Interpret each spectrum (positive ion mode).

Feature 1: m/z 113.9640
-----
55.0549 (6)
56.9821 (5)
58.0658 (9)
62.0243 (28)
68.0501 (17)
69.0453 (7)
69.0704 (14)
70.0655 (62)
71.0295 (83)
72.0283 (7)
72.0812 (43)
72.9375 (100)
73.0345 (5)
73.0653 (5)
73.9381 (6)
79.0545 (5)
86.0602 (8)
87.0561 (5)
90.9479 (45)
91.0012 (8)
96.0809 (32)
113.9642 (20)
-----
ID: Probably not a sample metabolite as such: iron adduct ion, FeC2H4NO+. Confidence 0.97. It comes off at 247 s.

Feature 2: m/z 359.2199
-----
67.0547 (4) = C5H7+
79.0545 (5) = C6H7+
81.0701 (9) = C6H9+
93.0700 (5) = C7H9+
95.0856 (10) = C7H11+
109.1013 (5) = C8H13+
119.0857 (4) = C9H11+
121.1015 (7) = C9H13+
135.0807 (5) = C9H11O+
135.1173 (4) = C10H15+
147.1170 (4) = C11H15+
149.0965 (6) = C10H13O+
159.1170 (4) = C12H15+
240.2327 (11)
261.1853 (30) = C17H25O2+ (loss of C3H7NaO2)
274.1443 (9)
275.2009 (5) = C18H27O2+ (loss of C2H5NaO2)
279.1958 (10) = C17H27O3+ (loss of C3H5NaO)
289.1800 (6) = C18H25O3+ (loss of C2H7NaO)
307.1905 (18) = C18H27O4+ (loss of C2H5Na)
325.2012 (13)
359.2197 (100) = C20H32NaO4+ precursor
-----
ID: C20H32NaO4+; most likely C20H32O4 as [M+Na]+. No structure assigned. Confidence 0.72. It comes off at 248 s.

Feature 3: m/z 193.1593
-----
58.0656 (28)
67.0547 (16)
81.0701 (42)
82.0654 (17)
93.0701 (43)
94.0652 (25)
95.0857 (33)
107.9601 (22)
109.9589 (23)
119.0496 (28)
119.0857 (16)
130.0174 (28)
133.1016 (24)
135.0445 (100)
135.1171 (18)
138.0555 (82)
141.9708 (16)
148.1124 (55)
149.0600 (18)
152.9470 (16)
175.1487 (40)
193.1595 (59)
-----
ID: Composition C13H21O+; not identified further. This scan alone may not settle the call. Some main peaks are unassigned, so the spectrum may be mixed. It comes off at 248 s.

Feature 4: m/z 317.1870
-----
81.0702 (11) = C6H9+
93.0702 (11) = C7H9+
95.0859 (10) = C7H11+
107.0861 (12) = C8H11+
109.1018 (6) = C8H13+
119.0859 (6) = C9H11+
121.1017 (10) = C9H13+
133.1017 (8) = C10H13+
135.1175 (7) = C10H15+
159.1174 (8) = C12H15+
162.0920 (7) = C10H12NO+
180.1024 (13) = C10H14NO2+
187.1490 (6) = C14H19+
194.1182 (8) = C11H16NO2+
237.1859 (11)
244.1579 (7)
250.1785 (9)
257.1288 (6) = C15H17N2O2+ (loss of C3H8O)
257.1649 (83) = C16H21N2O+ (loss of C2H4O2)
258.1691 (17)
283.1909 (6)
317.1866 (100) = C18H25N2O3+ precursor
-----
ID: C18H25N2O3+; most likely C18H24N2O3 as [M+H]+. No structure assigned. This scan alone may not settle the call. Confidence 0.88. It comes off at 249 s.

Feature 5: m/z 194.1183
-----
58.0657 (11) = C3H8N+
67.0547 (8) = C5H7+
80.0498 (10) = C5H6N+
81.0703 (8) = C6H9+
82.0654 (19) = C5H8N+
89.0598 (9)
93.0700 (8) = C7H9+
94.0653 (23) = C6H8N+
95.0857 (9) = C7H11+ (loss of C4H5NO2)
107.0858 (8) = C8H11+ (loss of C3H5NO2)
113.9642 (17)
130.0172 (9)
131.9512 (15)
135.0445 (38) = C8H7O2+ (loss of C3H9N)
135.1174 (8) = C10H15+ (loss of CHNO2)
138.0555 (90) = C7H8NO2+ (loss of C4H8)
139.0589 (8)
148.1125 (42) = C10H14N+ (loss of CH2O2)
149.9619 (7)
172.9779 (15)
175.1486 (7)
194.1183 (100) = C11H16NO2+ precursor
-----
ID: C11H16NO2+; most likely C11H15NO2 as [M+H]+. No structure assigned. Confidence 0.72. It comes off at 250 s.

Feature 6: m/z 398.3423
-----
98.0967 (1) = C6H12N+
293.2117 (1)
398.3424 (100) = C27H44NO+ precursor
-----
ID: C27H44NO+; most likely C27H43NO as [M+H]+. No structure assigned. Likely class: Steroids and steroid derivatives. This scan alone may not settle the call. Confidence 0.71. It comes off at 250 s.
Ranked candidates for C27H43NO [M+H]+: 0.31 Solanidine, CC1CCC2C(C)C3C(CC4C5CC=C6CC(O)CCC6(C)C5CCC43C)N2C1; 0.09 CC1CCC2C(C)C3C(CC4C5CCC6=CC(O)CCC6(C)C5CCC43C)N2C1; 0.08 5alpha-Solanidan-3-on, CC1CCC2C(C)C3C(CC4C5CCC6CC(=O)CCC6(C)C5CCC43C)N2C1; 0.05 CC1CCC2C(C)C3CCC4C5CC=C6CC(O)CCC6(C)C5CCC34CN2C1; 0.47 something else

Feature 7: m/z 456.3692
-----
81.0701 (9) = C6H9+
95.0857 (13) = C7H11+
109.1017 (10) = C8H13+
111.0807 (9) = C7H11O+
129.0914 (31) = C7H13O2+
133.1016 (11) = C10H13+
135.1174 (11) = C10H15+
145.1018 (12) = C11H13+
147.1172 (8) = C11H15+
159.1170 (9) = C12H15+
161.1328 (9) = C12H17+
187.1485 (10) = C14H19+
213.1636 (11) = C16H21+
227.1800 (11) = C17H23+
253.1954 (13)
323.2741 (9) = C24H35+
349.2899 (16)
367.2995 (19) = C26H39O+ (loss of H11NO4)
385.3106 (100) = C26H41O2+ (loss of H9NO3)
386.3142 (35)
403.3212 (31) = C26H43O3+ (loss of 2 H2O + NH3)
404.3243 (9)
-----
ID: Tentatively CC(O)C(O)CCC(C)C1CCC2C3C(O)CC4CC(O)CCC4(C)C3CC(O)C12C or a related isomer (C26H46O5, [M+NH4]+). Likely class: Steroids and steroid derivatives. Confidence 0.52. It comes off at 250 s.
Ranked candidates for C26H46O5 [M+NH4]+: 0.22 CC(O)C(O)CCC(C)C1CCC2C3C(O)CC4CC(O)CCC4(C)C3CC(O)C12C; 0.13 CC(CCC(O)CCO)C1CCC2C3C(O)CC4CC(O)CCC4(C)C3CC(O)C12C; 0.65 something else

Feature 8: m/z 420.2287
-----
124.0761 (3)
130.0656 (37) = C9H8N+
131.0689 (4)
164.0709 (2)
166.0866 (65) = C9H12NO2+
167.0900 (7)
168.1022 (2)
180.1024 (20) = C10H14NO2+
255.1494 (2)
291.1708 (11) = C16H23N2O3+
292.1746 (3)
295.1445 (100) = C18H19N2O2+
296.1480 (24)
303.1708 (7) = C17H23N2O3+
385.3108 (2)
-----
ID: Tentative composition C25H30N3O3+. Confidence 0.61. It comes off at 251 s.

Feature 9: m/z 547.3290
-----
55.0547 (3)
83.0857 (5) = C6H11+
126.0918 (3)
180.1024 (3)
255.1495 (100) = C16H19N2O+
256.1530 (16)
257.1658 (2)
271.1448 (4) = C16H19N2O2+
362.2226 (4) = C23H28N3O+
422.2443 (94) = C25H32N3O3+
423.2479 (30)
424.2501 (2)
547.3289 (18) = C32H43N4O4+ precursor
-----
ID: C32H43N4O4+; most likely C32H42N4O4 as [M+H]+. No structure assigned. Confidence 0.79. It comes off at 251 s.

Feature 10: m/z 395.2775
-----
69.0382 (4)
72.9078 (4)
81.0702 (5) = C6H9+
93.0703 (6) = C7H9+
95.0858 (6) = C7H11+
106.9168 (4)
107.0857 (4) = C8H11+
133.1015 (6) = C10H13+
165.0913 (11) = C10H13O2+
194.1285 (5)
202.9414 (4)
221.0052 (5)
257.1918 (5)
315.1969 (5)
395.2776 (100) = C21H40NaO5+ precursor
-----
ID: Tentative composition C21H40NaO5+. This scan alone may not settle the call. Confidence 0.82. It comes off at 251 s.

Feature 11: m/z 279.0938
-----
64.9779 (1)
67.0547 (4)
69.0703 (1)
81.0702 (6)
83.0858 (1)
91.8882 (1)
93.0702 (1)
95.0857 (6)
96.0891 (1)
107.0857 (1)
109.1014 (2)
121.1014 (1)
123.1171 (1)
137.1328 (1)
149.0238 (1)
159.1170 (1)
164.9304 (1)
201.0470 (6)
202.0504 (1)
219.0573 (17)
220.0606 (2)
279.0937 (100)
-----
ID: Composition C18H16OP+; not identified further. It comes off at 252 s.

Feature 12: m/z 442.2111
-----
69.0703 (14) = C5H9+
79.0546 (7) = C6H7+
81.0701 (13) = C6H9+
83.0856 (8) = C6H11+
95.0857 (14) = C7H11+
115.0756 (33) = C6H11O2+
130.0656 (12) = C9H8N+
146.0581 (12) = C7H9NNaO+
148.0737 (15) = C7H11NNaO+
149.0963 (8) = C10H13O+
150.0917 (16) = C9H12NO+
180.1024 (10) = C10H14NO2+
188.0688 (20) = C9H11NNaO2+
202.0845 (75) = C10H13NNaO2+
313.1525 (19) = C16H22N2NaO3+
315.1691 (13) = C16H24N2NaO3+
317.1270 (38) = C18H18N2NaO2+
318.1308 (8)
325.1521 (21) = C17H22N2NaO3+
327.1681 (9) = C17H24N2NaO3+
375.2122 (9)
442.2102 (100) = C25H29N3NaO3+ precursor
-----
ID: C25H29N3NaO3+; most likely C25H29N3O3 as [M+Na]+. No structure assigned. Confidence 0.83. It comes off at 252 s.

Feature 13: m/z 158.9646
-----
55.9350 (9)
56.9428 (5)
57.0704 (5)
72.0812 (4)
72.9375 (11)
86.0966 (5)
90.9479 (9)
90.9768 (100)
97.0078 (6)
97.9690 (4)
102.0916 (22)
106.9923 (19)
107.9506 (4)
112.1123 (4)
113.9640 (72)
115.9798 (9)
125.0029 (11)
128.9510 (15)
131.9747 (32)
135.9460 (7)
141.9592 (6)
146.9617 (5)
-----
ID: Reads as inorganic or metal-containing ion. Confidence 0.80. It comes off at 253 s.

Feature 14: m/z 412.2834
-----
69.0702 (4) = C5H9+
71.0859 (4) = C5H11+
79.0547 (5) = C6H7+
81.0702 (11) = C6H9+
91.8876 (6)
93.0700 (6) = C7H9+
107.0859 (6) = C8H11+
109.1017 (6) = C8H13+
116.0712 (5) = C5H10NO2+
117.0711 (4) = C9H9+
118.0865 (7) = C5H12NO2+
119.0858 (9) = C9H11+
121.1016 (7) = C9H13+
147.1177 (7) = C11H15+
188.8323 (4)
189.1271 (5) = C13H17O+
216.1979 (5)
258.1705 (6)
334.7465 (5)
337.2913 (5)
359.2222 (6)
412.2825 (100) = C24H39NNaO3+ precursor
-----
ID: Tentative composition C24H39NNaO3+. Confidence 0.55. It comes off at 254 s.

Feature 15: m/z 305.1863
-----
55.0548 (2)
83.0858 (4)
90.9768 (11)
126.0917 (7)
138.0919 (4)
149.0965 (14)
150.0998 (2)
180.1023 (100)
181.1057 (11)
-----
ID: Formula candidates: C17H25N2O3+ 0.83. If right, neutral C17H24N2O3, [M+H]+. Assuming C17H25N2O3+: assigned ions: 180.1023 C10H14NO2+, 149.0965 C10H13O+, 138.0919 C8H12NO+, 126.0917 C7H12NO+. It comes off at 254 s.

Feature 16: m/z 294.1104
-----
67.0546 (8) = C5H7+
81.0701 (8) = C6H9+
83.0858 (7) = C6H11+
90.9768 (75)
93.0700 (11) = C7H9+
95.0857 (6) = C7H11+
107.0857 (6) = C8H11+
108.0811 (34) = C7H10N+
109.1015 (8) = C8H13+
121.0650 (8) = C8H9O+
121.1014 (7) = C9H13+
135.1171 (8) = C10H15+
149.0602 (7) = C9H9O2+
150.0917 (13) = C9H12NO+
151.1120 (6) = C10H15O+
157.0498 (6)
158.9643 (33)
168.1022 (100) = C9H14NO2+
169.1056 (17)
226.9517 (6)
277.2169 (15)
294.1105 (93) = C16H17NNaO3+ precursor
-----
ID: Tentative composition C16H17NNaO3+. This ion alone may not settle the call. Confidence 0.69. It comes off at 255 s.

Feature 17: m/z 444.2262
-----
81.0700 (3)
93.0701 (3)
95.0857 (4) = C7H11+
107.0858 (3)
130.0656 (17) = C9H8N+
133.1014 (3)
135.0808 (2)
135.1172 (3)
137.0715 (4) = C7H9N2O+
142.9393 (3)
148.0737 (40) = C7H11NNaO+
190.0841 (4) = C9H13NNaO2+
202.0845 (100) = C10H13NNaO2+
203.0881 (12)
315.1683 (45) = C16H24N2NaO3+
316.1720 (10)
319.1420 (4) = C18H20N2NaO2+
320.1861 (3)
327.1681 (21) = C17H24N2NaO3+
328.1709 (4)
428.2838 (3)
444.2261 (79) = C25H31N3NaO3+ precursor
-----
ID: Tentative composition C25H31N3NaO3+. Confidence 0.89. It comes off at 255 s.

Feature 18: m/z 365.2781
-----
62.0904 (3)
91.8874 (5)
95.1255 (3)
97.9317 (4)
106.0741 (4)
126.0530 (61) = C4H9NNaO2+
151.8323 (3)
180.0333 (4)
201.0247 (4)
221.7713 (4)
238.0253 (4)
240.2323 (33) = C15H30NO+
241.2360 (9)
248.2749 (5)
262.2148 (56) = C15H29NNaO+
263.2177 (10)
288.9606 (4)
307.2722 (48) = C17H36N2NaO+ (loss of C2H2O2)
308.2762 (13)
365.2793 (100) = C19H38N2NaO3+ precursor
-----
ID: Likely Lauramidopropyl betaine, CCCCCCCCCCCC(=O)NCCC[N+](C)(C)CC(=O)[O-] or a close isomer (C19H38N2O3, [M+Na]+). Likely class: Carboxylic acids and derivatives. This ion alone may not settle the call. Confidence 0.89. It comes off at 256 s.

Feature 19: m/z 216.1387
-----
50.9228 (1)
67.0547 (1)
69.0703 (2)
72.0811 (1)
80.9481 (6)
83.0858 (1)
86.0966 (20) = C5H12N+
90.9766 (2)
103.0543 (2)
112.0759 (3) = C6H10NO+
119.0859 (14) = C9H11+ (loss of C5H7NO)
131.0496 (61) = C9H7O+ (loss of C5H11N)
132.0530 (5)
216.1387 (100) = C14H18NO+ precursor
-----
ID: [M+H]+ of C14H17NO; best candidate, uncertain: N-Cinnamoylpiperidine, O=C(C=Cc1ccccc1)N1CCCCC1. Likely class: Cinnamic acids and derivatives. Confidence 0.68. It comes off at 256 s.
Ranked candidates for C14H17NO [M+H]+: 0.68 N-Cinnamoylpiperidine, O=C(C=Cc1ccccc1)N1CCCCC1; 0.32 something else

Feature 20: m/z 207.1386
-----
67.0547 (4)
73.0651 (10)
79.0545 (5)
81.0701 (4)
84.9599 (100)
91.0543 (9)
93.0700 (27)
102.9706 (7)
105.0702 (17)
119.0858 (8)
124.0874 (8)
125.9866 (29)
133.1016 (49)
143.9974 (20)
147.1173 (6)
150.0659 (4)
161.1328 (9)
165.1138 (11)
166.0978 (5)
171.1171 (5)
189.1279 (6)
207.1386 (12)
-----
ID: C13H19O2+; most likely C13H18O2 as [M+H]+. No structure assigned. Some main peaks are unassigned, so the spectrum may be mixed. It comes off at 257 s.

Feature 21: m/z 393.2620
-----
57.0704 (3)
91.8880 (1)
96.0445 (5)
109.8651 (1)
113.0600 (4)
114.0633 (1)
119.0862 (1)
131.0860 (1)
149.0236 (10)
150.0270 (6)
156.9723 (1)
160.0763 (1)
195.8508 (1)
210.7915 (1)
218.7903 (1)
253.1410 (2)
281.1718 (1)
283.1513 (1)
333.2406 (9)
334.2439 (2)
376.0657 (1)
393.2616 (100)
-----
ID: Composition C21H38NaO5+; not identified further. This scan alone may not settle the call. It comes off at 259 s.

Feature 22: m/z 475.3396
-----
55.0548 (6) = C4H7+
67.0547 (4) = C5H7+
81.0701 (9) = C6H9+
89.0599 (19)
93.0701 (3) = C7H9+
95.0857 (9) = C7H11+
107.0857 (7) = C8H11+
109.1013 (4) = C8H13+
119.0859 (5) = C9H11+
121.1017 (4) = C9H13+
133.0864 (11)
133.1015 (4) = C10H13+
135.1173 (4) = C10H15+
145.1016 (6) = C11H13+
147.1172 (4) = C11H15+
149.0968 (6) = C10H13O+
151.0755 (4) = C9H11O2+
159.1169 (6) = C12H15+
173.1331 (3) = C13H17+
177.1125 (4)
309.7366 (3)
475.3399 (100) = C27H48NaO5+ precursor
-----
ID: C27H48NaO5+; most likely C27H48O5 as [M+Na]+. No structure assigned. Confidence 0.73. It comes off at 260 s.

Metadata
Organism or sample type: Homo sapiens
Acquired on: Q Exactive
Material: feces
Material form: aqueous
Method: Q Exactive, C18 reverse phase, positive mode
Treatment: vegan diet
Extract: methanol-water (1:1)
Title: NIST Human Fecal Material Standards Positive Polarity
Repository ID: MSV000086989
